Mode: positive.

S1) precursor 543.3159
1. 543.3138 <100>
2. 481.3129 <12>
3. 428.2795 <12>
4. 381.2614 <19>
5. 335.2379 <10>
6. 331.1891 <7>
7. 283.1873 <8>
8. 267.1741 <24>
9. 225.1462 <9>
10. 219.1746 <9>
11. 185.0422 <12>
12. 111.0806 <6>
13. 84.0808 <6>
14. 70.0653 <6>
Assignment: Precursor loses C6H10O5 to 381.2614. Low-mass fragments fit 84.0808 C5H10N+, 70.0653 C4H8N+. Possible markers: 84.0808 (lysine or pipecolate immonium), 70.0653 (proline immonium). No formula scored well. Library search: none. RT 198 s.

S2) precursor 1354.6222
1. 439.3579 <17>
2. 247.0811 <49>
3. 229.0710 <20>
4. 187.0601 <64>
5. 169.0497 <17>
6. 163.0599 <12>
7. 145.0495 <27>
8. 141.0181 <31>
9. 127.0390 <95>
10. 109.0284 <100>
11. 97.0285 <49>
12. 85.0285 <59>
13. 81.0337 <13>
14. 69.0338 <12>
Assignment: Low-mass fragments fit 85.0285 C4H5O2+, 81.0337 C5H5O+, 69.0338 C4H5O+. No formula scored well. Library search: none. RT 199 s.

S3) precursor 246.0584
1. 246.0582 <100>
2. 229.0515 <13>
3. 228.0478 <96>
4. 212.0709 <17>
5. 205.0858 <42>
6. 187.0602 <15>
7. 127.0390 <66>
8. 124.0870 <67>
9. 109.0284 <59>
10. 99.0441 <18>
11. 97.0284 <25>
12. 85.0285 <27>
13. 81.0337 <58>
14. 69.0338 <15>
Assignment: Precursor loses H2O to 228.0478, H2S to 212.0709. Fragment formulas: 228.0478 C13H10NOS+, 109.0284 C6H5O2+. C13H12NO2S+; most likely C13H11NO2S as [M+H]+. No structure assigned. (p = 0.80). RT 200 s.

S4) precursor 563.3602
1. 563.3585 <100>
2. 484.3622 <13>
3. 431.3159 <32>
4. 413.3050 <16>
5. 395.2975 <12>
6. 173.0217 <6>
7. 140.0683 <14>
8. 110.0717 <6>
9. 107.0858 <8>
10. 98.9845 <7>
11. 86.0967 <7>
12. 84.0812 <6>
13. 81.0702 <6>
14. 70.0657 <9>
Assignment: Low-mass fragments fit 107.0858 C8H11+, 86.0967 C5H12N+, 84.0812 C5H10N+, 81.0702 C6H9+, 70.0657 C4H8N+. Possible markers: 86.0967 (leucine or isoleucine immonium), 84.0812 (lysine or pipecolate immonium), 70.0657 (proline immonium). No formula scored well. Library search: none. RT 200 s.

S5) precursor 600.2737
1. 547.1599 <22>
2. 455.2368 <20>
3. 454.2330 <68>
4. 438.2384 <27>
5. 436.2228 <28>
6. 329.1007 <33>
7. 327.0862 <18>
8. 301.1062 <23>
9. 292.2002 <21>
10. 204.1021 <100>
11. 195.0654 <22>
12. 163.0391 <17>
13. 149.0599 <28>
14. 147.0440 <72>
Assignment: No formula scored well. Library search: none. RT 201 s.

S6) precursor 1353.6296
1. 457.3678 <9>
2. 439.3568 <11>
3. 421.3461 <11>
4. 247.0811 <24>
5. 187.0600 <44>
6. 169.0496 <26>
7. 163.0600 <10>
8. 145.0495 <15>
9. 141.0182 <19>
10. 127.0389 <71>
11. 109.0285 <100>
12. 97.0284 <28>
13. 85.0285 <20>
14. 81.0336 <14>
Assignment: Main product ions: 127.0389 C6H7O3+, 109.0285 C6H5O2+. Ion formula probably C63H101O31+. (p = 0.78). RT 201 s.

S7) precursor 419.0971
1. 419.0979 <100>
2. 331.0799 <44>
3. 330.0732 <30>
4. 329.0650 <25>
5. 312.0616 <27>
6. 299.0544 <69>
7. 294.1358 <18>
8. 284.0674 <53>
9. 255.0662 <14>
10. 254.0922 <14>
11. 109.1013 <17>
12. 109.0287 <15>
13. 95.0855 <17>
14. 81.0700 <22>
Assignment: Low-mass fragments fit 109.1013 C8H13+, 109.0287 C6H5O2+, 95.0855 C7H11+, 81.0700 C6H9+. No formula scored well. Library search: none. RT 202 s.

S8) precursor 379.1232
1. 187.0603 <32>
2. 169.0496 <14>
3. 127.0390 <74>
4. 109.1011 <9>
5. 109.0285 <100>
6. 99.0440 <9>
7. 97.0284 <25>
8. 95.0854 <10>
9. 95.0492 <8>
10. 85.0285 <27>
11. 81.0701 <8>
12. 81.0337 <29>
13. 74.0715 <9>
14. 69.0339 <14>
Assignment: C15H23O11+; most likely C15H22O11 as [M+H]+. No structure assigned. (p = 0.83). RT 202 s.

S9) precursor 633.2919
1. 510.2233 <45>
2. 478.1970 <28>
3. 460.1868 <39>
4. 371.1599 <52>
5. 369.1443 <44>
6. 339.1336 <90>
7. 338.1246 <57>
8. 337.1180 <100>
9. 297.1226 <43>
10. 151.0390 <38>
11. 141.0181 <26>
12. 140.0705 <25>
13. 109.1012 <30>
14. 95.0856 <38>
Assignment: Fragments: 339.1336 C19H19N2O4+, 337.1180 C19H17N2O4+. Tentatively C=CC1=C(C)C(Cc2[nH]c(C3c4[nH]c(CC5NC(=O)C(C)=C5CCO)c(C)c4C(=O)C3C(=O)OC)c(CCC(=O)O)c2C)NC1=O (C34H40N4O8, [M+H]+). (p = 0.66). RT 203 s.
Possible structures for C34H40N4O8 [M+H]+ (probability): 66% C=CC1=C(C)C(Cc2[nH]c(C3c4[nH]c(CC5NC(=O)C(C)=C5CCO)c(C)c4C(=O)C3C(=O)OC)c(CCC(=O)O)c2C)NC1=O; 34% none of these

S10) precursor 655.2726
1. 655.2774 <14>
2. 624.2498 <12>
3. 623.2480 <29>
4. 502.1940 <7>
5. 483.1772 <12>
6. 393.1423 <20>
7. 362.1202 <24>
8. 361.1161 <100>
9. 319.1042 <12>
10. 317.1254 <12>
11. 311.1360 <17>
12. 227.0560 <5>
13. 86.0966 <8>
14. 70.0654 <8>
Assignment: Precursor loses CH4O to 623.2480. Ion formula probably C34H40N4NaO8+. (p = 0.57). RT 203 s.
Possible structures for C34H40N4O8 [M+Na]+ (probability): 44% C=CC1=C(C)C(Cc2[nH]c(C3c4[nH]c(CC5NC(=O)C(C)=C5CCO)c(C)c4C(=O)C3C(=O)OC)c(CCC(=O)O)c2C)NC1=O; 56% none of these

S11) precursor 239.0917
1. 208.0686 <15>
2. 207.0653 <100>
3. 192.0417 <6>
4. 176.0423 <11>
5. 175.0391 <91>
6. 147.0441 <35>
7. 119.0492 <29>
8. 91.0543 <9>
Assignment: Precursor loses CH4O to 207.0653. Fragment formulas: 207.0653 C11H11O4+, 175.0391 C10H7O3+. Likely Methyl sinapate, COC(=O)C=Cc1cc(OC)c(O)c(OC)c1 (C12H14O5, [M+H]+). Class: Cinnamic acids and derivatives. (p = 0.76). RT 203 s.
Possible structures for C12H14O5 [M+H]+ (probability): 76% Methyl sinapate, COC(=O)C=Cc1cc(OC)c(O)c(OC)c1; 7% methyl 5-hydroxy-4-methoxy-2-(1-methoxyethenyl)benzoate, C=C(OC)c1cc(OC)c(O)cc1C(=O)OC; 17% none of these

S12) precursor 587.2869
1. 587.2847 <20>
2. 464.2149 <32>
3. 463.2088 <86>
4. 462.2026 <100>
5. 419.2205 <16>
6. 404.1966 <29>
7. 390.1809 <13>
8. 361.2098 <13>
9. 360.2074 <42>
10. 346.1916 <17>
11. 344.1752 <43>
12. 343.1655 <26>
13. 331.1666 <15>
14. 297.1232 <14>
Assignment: C33H39N4O6+; most likely C33H38N4O6 as [M+H]+. No structure assigned. Class: Tetrapyrroles and derivatives. (p = 0.89). RT 204 s.
Possible structures for C33H38N4O6 [M+H]+ (probability): 12% C=CC1=C(C)C(=O)NC1=CC1=NC(=Cc2[nH]c(CC3NC(=O)C(CC)=C3C)c(C)c2CCC(=O)O)C(CCC(=O)O)=C1C (in silico); 88% none of these

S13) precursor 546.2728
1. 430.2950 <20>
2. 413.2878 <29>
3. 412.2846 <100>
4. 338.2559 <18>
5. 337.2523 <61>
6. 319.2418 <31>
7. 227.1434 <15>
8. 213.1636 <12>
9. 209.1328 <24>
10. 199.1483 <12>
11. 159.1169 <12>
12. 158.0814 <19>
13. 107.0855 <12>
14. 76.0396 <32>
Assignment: Main product ions: 337.2523 C24H33O+, 319.2418 C24H31+, 209.1328 C16H17+, 76.0396 C2H6NO2+. [M+H]+ of C26H43NO9S; a weak lead is CC(CCC(=O)NCC(=O)O)C1CCC2C3C(O)CC4CC(OS(=O)(=O)O)CCC4(C)C3CC(O)C12C or something close to it. Class: Steroids and steroid derivatives. (p = 0.52). RT 205 s.
Possible structures for C26H43NO9S [M+H]+ (probability): 20% CC(CCC(=O)NCC(=O)O)C1CCC2C3C(O)CC4CC(OS(=O)(=O)O)CCC4(C)C3CC(O)C12C; 6% CC(CCC(=O)NCC(=O)O)C1CCC2C3C(OS(=O)(=O)O)CC4CC(O)CCC4(C)C3CC(O)C12C; 74% none of these

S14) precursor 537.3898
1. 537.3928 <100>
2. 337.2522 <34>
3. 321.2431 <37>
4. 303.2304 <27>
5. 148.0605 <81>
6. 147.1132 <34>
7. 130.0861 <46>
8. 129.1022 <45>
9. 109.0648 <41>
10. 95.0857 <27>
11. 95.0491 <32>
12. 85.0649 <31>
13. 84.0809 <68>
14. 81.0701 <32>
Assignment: C30H53N2O6+; most likely C30H52N2O6 as [M+H]+. No structure assigned. Class: Steroids and steroid derivatives. (p = 0.82). RT 205 s.

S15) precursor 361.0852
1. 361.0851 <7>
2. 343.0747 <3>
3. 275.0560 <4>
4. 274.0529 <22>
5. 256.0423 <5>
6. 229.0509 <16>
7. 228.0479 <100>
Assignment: Candidate ion formulas, none certain: C17H17N2O5S+ (95% of fragment height). Top candidate: [M+H]+ of C17H16N2O5S. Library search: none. RT 206 s.

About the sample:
Organism: Mus musculus
Mass spectrometer: Q Exactive
Study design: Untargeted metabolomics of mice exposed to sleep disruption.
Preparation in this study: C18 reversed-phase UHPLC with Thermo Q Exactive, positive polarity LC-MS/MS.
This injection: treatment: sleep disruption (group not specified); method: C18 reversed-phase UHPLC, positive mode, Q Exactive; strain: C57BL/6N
Study: ONR MouseStudy
